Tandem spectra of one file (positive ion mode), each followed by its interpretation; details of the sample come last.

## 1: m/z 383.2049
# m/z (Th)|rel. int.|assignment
79.054|8.1|C6H7+
103.075|13.6|C5H11O2+
107.086|10.1|C8H11+
125.096|9.9|C8H13O+
171.138|6.4|C10H19O2+
185.117|7.1|C10H17O3+
207.099|5.9|C10H16NaO3+
221.115|6.7|C11H18NaO3+
323.183|19.3|C16H28NaO5+ (C2H4O2 lost)
383.204|100.0|C18H32NaO7+ (precursor)
-> Likely formula C18H32O7 ([M+Na]+, ion C18H32NaO7+). Confidence 0.75. Observed at 5.6 min.

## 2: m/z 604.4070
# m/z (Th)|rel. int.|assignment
71.086|36.5|C5H11+
85.101|22.6|C6H13+
87.044|76.6|C4H7O2+
89.060|56.1|C4H9O2+
103.039|100.0|C4H7O3+
121.065|24.3|C8H9O+
131.070|19.2|C6H11O3+
133.086|30.0|
247.206|18.8|C17H27O+
291.231|21.5|C19H31O2+
-> Tentatively CCCCCCCCCc1ccc(OCCOCCOCCOCCOCCOCCOCCOCC(=O)O)cc1 or a related isomer (C31H54O10, [M+NH4]+). Class: Phenol ethers. Confidence 0.52. Observed at 6.8 min.
Structure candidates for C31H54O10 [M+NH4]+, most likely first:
- CCCCCCCCCc1ccc(OCCOCCOCCOCCOCCOCCOCCOCC(=O)O)cc1 (0.39)
- CCC(C)CCC(CC)c1ccc(OCCOCCOCCOCCOCCOCCOCCOCC(=O)O)cc1 (0.05)
- CCCCCCC(C)(C)c1ccc(OCCOCCOCCOCCOCCOCCOCCOCC(=O)O)cc1 (in silico) (0.03)
- not listed (0.53)

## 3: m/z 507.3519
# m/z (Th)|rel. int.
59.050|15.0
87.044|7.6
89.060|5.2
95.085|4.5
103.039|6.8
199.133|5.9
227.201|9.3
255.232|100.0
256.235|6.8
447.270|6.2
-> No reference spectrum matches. Formula candidates: C26H51O9+ 0.56. If right, neutral C26H50O9, [M+H]+. If C26H51O9+: fragments: 255.232 C16H31O2+, 227.201 C14H27O2+, 199.133 C11H19O3+, 103.039 C4H7O3+, 95.085 C7H11+, 89.060 C4H9O2+, 87.044 C4H7O2+, 59.050 C3H7O+. Observed at 7.4 min.

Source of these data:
Organism: Homo sapiens
Acquired on: Q Exactive
Study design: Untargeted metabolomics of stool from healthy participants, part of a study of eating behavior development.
Method: C18 RP-UHPLC, Q Exactive, positive mode
Material: stool
Extract: ethanol-water (9:1)
Clinical group: healthy
Data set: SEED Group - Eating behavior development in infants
